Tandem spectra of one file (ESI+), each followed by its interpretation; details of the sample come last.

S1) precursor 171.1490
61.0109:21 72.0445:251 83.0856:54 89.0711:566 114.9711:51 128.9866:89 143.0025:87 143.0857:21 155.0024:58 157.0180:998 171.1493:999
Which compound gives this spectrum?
Best ion formula, uncertain: C9H19N2O+. RT 10.9 min.

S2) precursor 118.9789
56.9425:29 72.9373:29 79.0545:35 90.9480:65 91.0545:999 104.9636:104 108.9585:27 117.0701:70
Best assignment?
Unassigned. RT 10.9 min.

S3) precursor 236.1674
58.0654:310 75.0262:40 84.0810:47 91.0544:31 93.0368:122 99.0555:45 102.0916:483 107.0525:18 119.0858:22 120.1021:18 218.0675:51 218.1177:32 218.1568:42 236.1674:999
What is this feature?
Tentative formulas, best first: C11H26NO2S+ 0.68. Top candidate: [M+H]+ of C11H25NO2S. Assuming C11H26NO2S+: main product ions: 218.1568 C11H24NOS+, 119.0858 C9H11+, 102.0916 C5H12NO+, 93.0368 C3H9OS+, 91.0544 C7H7+, 84.0810 C5H10N+, 75.0262 C3H7S+, 58.0654 C3H8N+. RT 10.9 min.

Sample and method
Acquired on: Q Exactive HF
Study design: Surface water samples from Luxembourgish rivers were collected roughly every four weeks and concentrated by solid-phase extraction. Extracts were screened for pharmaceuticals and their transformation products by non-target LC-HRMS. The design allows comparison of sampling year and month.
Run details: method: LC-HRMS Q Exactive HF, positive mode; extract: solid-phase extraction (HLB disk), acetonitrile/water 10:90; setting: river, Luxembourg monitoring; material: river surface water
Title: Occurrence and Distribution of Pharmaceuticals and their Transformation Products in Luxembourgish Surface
